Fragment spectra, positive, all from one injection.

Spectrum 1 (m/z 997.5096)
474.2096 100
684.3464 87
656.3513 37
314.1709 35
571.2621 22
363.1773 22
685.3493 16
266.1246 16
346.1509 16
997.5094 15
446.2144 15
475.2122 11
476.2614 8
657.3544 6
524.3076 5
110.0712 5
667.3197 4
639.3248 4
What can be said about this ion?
Ion C46H69N12O13+, likely [M+H]+ of C46H68N12O13; structure open. Estimated probability 0.73. RT = 2.3 min.
Assigned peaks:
  m/z 110.0712 C5H8N3+
  m/z 997.5094 C46H69N12O13+ precursor
Chance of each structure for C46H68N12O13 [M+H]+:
  CC(C)CC(NC(=O)C1CCCN1C(=O)C(CCC(N)=O)NC(=O)C(Cc1cnc[nH]1)NC(=O)C1CCCN1C(=O)C1CCC(=O)N1)C(=O)N1CCCC1C(=O)N1CCCC1C(=O)NC(C(=O)O)C(C)O (in silico) (8%)
  CCC(C)C(NC(=O)C1CCCN1C(=O)C(CCC(N)=O)NC(=O)C(Cc1cnc[nH]1)NC(=O)C1CCCN1C(=O)C1CCC(=O)N1)C(=O)N1CCCC1C(=O)N1CCCC1C(=O)NC(C(=O)O)C(C)O (in silico) (3%)
  none of these (89%)

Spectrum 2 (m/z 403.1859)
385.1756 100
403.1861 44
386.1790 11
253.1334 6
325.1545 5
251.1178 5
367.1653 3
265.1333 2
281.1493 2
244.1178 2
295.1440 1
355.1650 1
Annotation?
Ion C21H27N2O6+, likely [M+H]+ of C21H26N2O6; structure open. Estimated probability 0.75. RT = 2.4 min.
Assigned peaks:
  m/z 251.1178 C16H15N2O+ loss of C5H12O5
  m/z 253.1334 C16H17N2O+ loss of C5H10O5
  m/z 325.1545 C19H21N2O3+ loss of C2H6O3
  m/z 385.1756 C21H25N2O5+ loss of H2O
  m/z 403.1861 C21H27N2O6+ precursor

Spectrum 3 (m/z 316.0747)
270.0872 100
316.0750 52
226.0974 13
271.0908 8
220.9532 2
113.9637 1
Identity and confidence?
Ion formula probably C15H14N3O3S+. Estimated probability 0.57. RT = 2.4 min.
Assigned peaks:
  m/z 226.0974 C13H12N3O+ loss of C2H2O2S
  m/z 270.0872 C14H12N3O3+ loss of CH2S
  m/z 316.0750 C15H14N3O3S+ precursor

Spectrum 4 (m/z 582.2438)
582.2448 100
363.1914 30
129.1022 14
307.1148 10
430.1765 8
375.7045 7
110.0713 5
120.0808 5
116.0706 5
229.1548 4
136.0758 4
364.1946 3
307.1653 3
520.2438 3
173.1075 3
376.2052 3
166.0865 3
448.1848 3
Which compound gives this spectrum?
Small ions: 173.1075 C11H13N2+, 136.0758 C8H10NO+, 120.0808 C8H10N+, 116.0706 C5H10NO2+. Possible markers: 120.0808 (phenylalanine immonium). Formula candidates: C30H36N3O9+ (score 0.10, explains 94%). RT = 2.5 min

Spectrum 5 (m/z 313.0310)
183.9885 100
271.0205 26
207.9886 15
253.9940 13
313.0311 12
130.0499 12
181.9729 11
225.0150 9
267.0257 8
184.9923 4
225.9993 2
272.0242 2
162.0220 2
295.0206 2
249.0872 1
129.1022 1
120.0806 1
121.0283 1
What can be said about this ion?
Ion formula probably C12H13N2O4S2+. Estimated probability 0.73. RT = 2.6 min.
Assigned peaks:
  m/z 130.0499 C5H8NO3+ loss of C7H5NOS2
  m/z 181.9729 C7H4NOS2+ loss of C5H9NO3
  m/z 183.9885 C7H6NOS2+ loss of C5H7NO3
  m/z 207.9886 C9H6NOS2+ loss of C3H7NO3
  m/z 225.0150 C9H9N2OS2+ loss of C3H4O3
  m/z 253.9940 C10H8NO3S2+ loss of C2H5NO
  m/z 267.0257 C11H11N2O2S2+ loss of CH2O2
  m/z 271.0205 C10H11N2O3S2+ loss of C2H2O
  m/z 313.0311 C12H13N2O4S2+ precursor

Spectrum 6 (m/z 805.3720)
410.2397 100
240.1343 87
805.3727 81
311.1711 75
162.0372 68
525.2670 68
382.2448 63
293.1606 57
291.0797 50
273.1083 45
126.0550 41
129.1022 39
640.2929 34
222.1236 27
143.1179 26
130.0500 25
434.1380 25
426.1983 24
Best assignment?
Ion C36H53N8O13+, likely [M+H]+ of C36H52N8O13; structure open. Estimated probability 0.78. RT = 2.6 min.
Assigned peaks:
  m/z 126.0550 C6H8NO2+
  m/z 129.1022 C6H13N2O+
  m/z 130.0500 C5H8NO3+
  m/z 143.1179 C7H15N2O+
  m/z 222.1236 C11H16N3O2+
  m/z 240.1343 C11H18N3O3+
  m/z 805.3727 C36H53N8O13+ precursor
Chance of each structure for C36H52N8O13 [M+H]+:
  CC(NC(=O)C(CCCCN)NC(=O)C1CCC(=O)N1)C(=O)NC(C(=O)NC(CC(=O)O)C(=O)NC(CC(=O)O)C(=O)NC(Cc1ccccc1)C(=O)O)C(C)C (in silico) (10%)
  none of these (90%)

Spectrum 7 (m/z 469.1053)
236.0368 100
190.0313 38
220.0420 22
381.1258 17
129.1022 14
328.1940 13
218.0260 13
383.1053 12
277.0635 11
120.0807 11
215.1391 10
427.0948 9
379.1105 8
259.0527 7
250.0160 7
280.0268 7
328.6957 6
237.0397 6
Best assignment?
Mass differences fit C3H2O3 to 383.1053. Small ions: 120.0807 C8H10N+. Formula candidates: C23H21N2O7S+ (score 0.12, explains 92%). RT = 2.6 min

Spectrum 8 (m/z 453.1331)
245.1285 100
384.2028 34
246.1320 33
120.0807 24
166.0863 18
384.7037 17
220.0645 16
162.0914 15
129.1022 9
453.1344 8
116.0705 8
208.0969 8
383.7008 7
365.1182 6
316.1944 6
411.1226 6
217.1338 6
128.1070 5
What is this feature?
Small ions: 128.1070 C7H14NO+, 120.0807 C8H10N+, 116.0705 C5H10NO2+. Possible markers: 120.0807 (phenylalanine immonium). RT = 2.6 min

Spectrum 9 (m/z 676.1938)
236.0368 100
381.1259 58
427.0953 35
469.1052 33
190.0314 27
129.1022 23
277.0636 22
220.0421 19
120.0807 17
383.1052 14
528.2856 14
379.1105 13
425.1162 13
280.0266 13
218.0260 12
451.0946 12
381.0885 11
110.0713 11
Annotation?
Small ions: 120.0807 C8H10N+, 110.0713 C5H8N3+. Possible markers: 120.0807 (phenylalanine immonium). RT = 2.6 min

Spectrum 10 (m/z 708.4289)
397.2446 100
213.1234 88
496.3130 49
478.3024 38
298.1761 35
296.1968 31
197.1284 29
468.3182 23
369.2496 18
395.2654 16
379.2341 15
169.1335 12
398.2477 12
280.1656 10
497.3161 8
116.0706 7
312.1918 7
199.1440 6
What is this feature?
[M+H]+ of C34H57N7O9; probably CC(C)C(NC(=O)C(NC(=O)C1CCCN1C(=O)C(N)C(C)O)C(C)C)C(=O)NC(C(=O)N1CCCC1C(=O)N1CCCC1C(=O)O)C(C)C or a near isomer. Likely class: Polypeptides. Estimated probability 0.80. RT = 2.6 min.
Assigned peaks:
  m/z 116.0706 C5H10NO2+
  m/z 169.1335 C9H17N2O+
  m/z 197.1284 C10H17N2O2+
  m/z 199.1440 C10H19N2O2+
  m/z 213.1234 C10H17N2O3+
  m/z 280.1656 C14H22N3O3+
  m/z 296.1968 C15H26N3O3+
  m/z 496.3130 C24H42N5O6+
Chance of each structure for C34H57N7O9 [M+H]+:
  CC(C)C(NC(=O)C(NC(=O)C1CCCN1C(=O)C(N)C(C)O)C(C)C)C(=O)NC(C(=O)N1CCCC1C(=O)N1CCCC1C(=O)O)C(C)C (80%)
  none of these (20%)

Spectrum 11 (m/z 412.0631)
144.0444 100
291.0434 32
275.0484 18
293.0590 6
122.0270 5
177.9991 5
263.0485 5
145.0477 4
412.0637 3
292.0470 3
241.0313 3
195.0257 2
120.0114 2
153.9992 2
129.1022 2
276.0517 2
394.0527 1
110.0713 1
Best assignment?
Formula candidates: C16H18N3O6S2+ (score 0.79, explains 100%). Top candidate: [M+H]+ of C16H17N3O6S2. If C16H18N3O6S2+: main product ions: 293.0590 C13H13N2O4S+, 291.0434 C13H11N2O4S+, 275.0484 C13H11N2O3S+, 263.0485 C12H11N2O3S+, 177.9991 C5H8NO2S2+, 144.0444 C9H6NO+, 122.0270 C3H8NO2S+. RT = 2.7 min

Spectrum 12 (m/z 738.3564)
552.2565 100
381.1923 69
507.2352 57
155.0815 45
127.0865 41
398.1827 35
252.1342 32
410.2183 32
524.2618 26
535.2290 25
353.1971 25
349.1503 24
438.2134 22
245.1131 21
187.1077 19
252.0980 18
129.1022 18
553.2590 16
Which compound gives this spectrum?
Unknown. RT = 2.7 min

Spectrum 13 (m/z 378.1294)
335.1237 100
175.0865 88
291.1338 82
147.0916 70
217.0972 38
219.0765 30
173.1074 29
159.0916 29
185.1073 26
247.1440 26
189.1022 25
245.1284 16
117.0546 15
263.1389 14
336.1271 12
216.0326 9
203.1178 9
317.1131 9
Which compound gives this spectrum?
Ion formula probably C17H20N3O7+. This ion alone may not settle the call. Estimated probability 0.90. RT = 2.7 min.
Assigned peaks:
  m/z 117.0546 C5H9O3+
  m/z 147.0916 C9H11N2+
  m/z 159.0916 C10H11N2+
  m/z 173.1074 C11H13N2+
  m/z 175.0865 C10H11N2O+
  m/z 185.1073 C12H13N2+ loss of C5H7NO7
  m/z 189.1022 C11H13N2O+ loss of C6H7NO6
  m/z 203.1178 C12H15N2O+ loss of C5H5NO6
  m/z 217.0972 C12H13N2O2+ loss of C5H7NO5
  m/z 219.0765 C11H11N2O3+ loss of C6H9NO4
  m/z 245.1284 C14H17N2O2+ loss of C3H3NO5
  m/z 247.1440 C14H19N2O2+ loss of C3HNO5
  m/z 263.1389 C14H19N2O3+ loss of C3HNO4
  m/z 291.1338 C15H19N2O4+ loss of C2HNO3
  m/z 317.1131 C16H17N2O5+ loss of CH3NO2
  m/z 335.1237 C16H19N2O6+ loss of HNCO

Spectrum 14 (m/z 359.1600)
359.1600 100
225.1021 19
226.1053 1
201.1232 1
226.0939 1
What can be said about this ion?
Ion C19H23N2O5+, likely [M+H]+ of C19H22N2O5; structure open. This scan alone may not settle the call. Estimated probability 0.70. RT = 2.8 min.
Assigned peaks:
  m/z 201.1232 C9H17N2O3+ loss of C10H6O2
  m/z 225.1021 C14H13N2O+ loss of C5H10O4
  m/z 359.1600 C19H23N2O5+ precursor

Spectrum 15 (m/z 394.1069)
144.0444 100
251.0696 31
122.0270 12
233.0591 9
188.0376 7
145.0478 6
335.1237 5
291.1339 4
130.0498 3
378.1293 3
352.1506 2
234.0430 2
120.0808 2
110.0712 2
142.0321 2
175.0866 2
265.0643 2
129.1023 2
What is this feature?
Formula candidates: C17H20N3O6S+ (score 0.75, explains 91%). Top candidate: [M+H]+ of C17H19N3O6S. If C17H20N3O6S+: assigned ions: 335.1237 C16H19N2O6+, 188.0376 C7H10NO3S+, 144.0444 C9H6NO+, 122.0270 C3H8NO2S+. RT = 2.9 min

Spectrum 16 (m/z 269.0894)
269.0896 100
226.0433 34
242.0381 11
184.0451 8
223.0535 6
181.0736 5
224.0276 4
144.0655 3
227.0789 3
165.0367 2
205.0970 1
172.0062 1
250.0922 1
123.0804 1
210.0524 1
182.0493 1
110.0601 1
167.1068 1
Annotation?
Ion formula probably C13H14N2NaO3+. This scan alone may not settle the call. RT = 2.9 min

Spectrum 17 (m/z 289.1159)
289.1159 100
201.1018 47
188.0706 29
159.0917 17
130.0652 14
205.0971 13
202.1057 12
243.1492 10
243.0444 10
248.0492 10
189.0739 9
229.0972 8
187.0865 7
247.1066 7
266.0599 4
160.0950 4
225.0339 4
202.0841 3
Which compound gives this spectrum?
Ion formula probably C13H18N2NaO4+. This scan alone may not settle the call. Estimated probability 0.83. RT = 3.0 min.
Assigned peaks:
  m/z 130.0652 C9H8N+ loss of C4H10NNaO4
  m/z 159.0917 C10H11N2+ loss of C3H7NaO4
  m/z 187.0865 C11H11N2O+ loss of C2H7NaO3
  m/z 188.0706 C11H10NO2+ loss of C2H8NNaO2
  m/z 201.1018 C12H13N2O+ loss of CH5NaO3
  m/z 202.0841 C10H13NNaO2+ loss of C3H5NO2
  m/z 205.0971 C11H13N2O2+ loss of C2H5NaO2
  m/z 229.0972 C13H13N2O2+ loss of H5NaO2
  m/z 289.1159 C13H18N2NaO4+ precursor

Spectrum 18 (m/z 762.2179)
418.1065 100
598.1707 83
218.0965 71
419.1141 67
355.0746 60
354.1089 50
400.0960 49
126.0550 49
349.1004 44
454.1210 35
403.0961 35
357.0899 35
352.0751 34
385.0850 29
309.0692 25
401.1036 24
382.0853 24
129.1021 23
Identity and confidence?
Small ions: 126.0550 C6H8NO2+. RT = 3.0 min

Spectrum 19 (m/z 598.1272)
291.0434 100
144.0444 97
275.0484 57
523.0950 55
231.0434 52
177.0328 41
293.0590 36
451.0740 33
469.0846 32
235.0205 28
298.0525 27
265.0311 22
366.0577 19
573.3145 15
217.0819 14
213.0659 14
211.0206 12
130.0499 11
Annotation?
Mass differences fit C2H5NO2 to 523.0950, C5H7NO3 to 469.0846. Small ions: 130.0499 C5H8NO3+. RT = 3.0 min

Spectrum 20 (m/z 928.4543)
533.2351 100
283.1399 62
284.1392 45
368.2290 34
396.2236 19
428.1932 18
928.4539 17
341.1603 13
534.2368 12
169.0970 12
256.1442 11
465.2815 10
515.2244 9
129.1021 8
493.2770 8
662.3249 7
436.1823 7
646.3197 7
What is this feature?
Ion formula probably C42H62N11O13+. Estimated probability 0.59. RT = 3.0 min.
Assigned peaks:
  m/z 129.1021 C6H13N2O+
  m/z 169.0970 C8H13N2O2+
  m/z 256.1442 C15H18N3O+
  m/z 284.1392 C16H18N3O2+
  m/z 928.4539 C42H62N11O13+ precursor

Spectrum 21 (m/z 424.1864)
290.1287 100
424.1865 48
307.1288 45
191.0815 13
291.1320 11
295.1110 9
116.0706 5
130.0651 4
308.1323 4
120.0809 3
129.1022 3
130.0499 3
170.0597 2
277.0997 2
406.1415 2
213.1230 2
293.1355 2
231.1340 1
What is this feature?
Ion C23H26N3O5+, likely [M+H]+ of C23H25N3O5; structure open. Estimated probability 0.80. RT = 3.1 min.
Assigned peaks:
  m/z 116.0706 C5H10NO2+
  m/z 130.0651 C9H8N+
  m/z 191.0815 C10H11N2O2+
  m/z 290.1287 C18H16N3O+ loss of C5H10O4
  m/z 295.1110 C22H15O+ loss of CH11N3O4
  m/z 307.1288 C15H19N2O5+ loss of C8H7N
  m/z 424.1865 C23H26N3O5+ precursor

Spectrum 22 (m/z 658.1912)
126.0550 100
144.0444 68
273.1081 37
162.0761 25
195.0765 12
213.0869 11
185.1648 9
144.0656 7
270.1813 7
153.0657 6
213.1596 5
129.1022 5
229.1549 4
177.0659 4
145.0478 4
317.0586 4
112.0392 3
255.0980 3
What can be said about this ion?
Small ions: 144.0656 C6H10NO3+, 126.0550 C6H8NO2+. RT = 3.1 min

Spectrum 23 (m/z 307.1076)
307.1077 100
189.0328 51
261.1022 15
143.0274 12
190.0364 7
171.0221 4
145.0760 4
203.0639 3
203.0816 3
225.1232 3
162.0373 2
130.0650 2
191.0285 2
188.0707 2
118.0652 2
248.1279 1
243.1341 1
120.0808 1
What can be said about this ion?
Mass differences fit CH2O2 to 261.1022. Formula candidates: C18H15N2O3+ (score 0.89, explains 64%). Top candidate: [M+H]+ of C18H14N2O3. If C18H15N2O3+: peaks explained: 261.1022 C17H13N2O+, 203.0816 C11H11N2O2+, 145.0760 C9H9N2+, 130.0650 C9H8N+. RT = 3.1 min

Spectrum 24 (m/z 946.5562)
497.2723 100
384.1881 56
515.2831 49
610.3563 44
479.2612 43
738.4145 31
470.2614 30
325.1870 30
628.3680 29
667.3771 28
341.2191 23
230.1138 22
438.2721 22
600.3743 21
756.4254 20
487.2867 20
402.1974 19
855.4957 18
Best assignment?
Mass differences fit C3H9NO2 to 855.4957. RT = 3.1 min

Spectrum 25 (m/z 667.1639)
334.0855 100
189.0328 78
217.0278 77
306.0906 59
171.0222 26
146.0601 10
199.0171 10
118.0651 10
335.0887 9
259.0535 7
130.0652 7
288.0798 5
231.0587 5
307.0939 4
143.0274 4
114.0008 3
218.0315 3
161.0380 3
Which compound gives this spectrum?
Ion C30H31N6O8S2+, likely [2M+H]+ of C15H15N3O4S; structure open. Likely class: Carboxylic acids and derivatives. This ion alone may not settle the call. Estimated probability 0.78. RT = 3.1 min.
Assigned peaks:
  m/z 118.0651 C8H8N+
  m/z 130.0652 C9H8N+
  m/z 143.0274 C5H7N2OS+
  m/z 146.0601 C9H8NO+

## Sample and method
Organism: Streptomyces sp.
Mass spectrometer: Q Exactive
Medium: ISP-2 agar
Material: culture extract
Time: 14 days
Method: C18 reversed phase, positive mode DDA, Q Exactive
Extract: methanol
Study: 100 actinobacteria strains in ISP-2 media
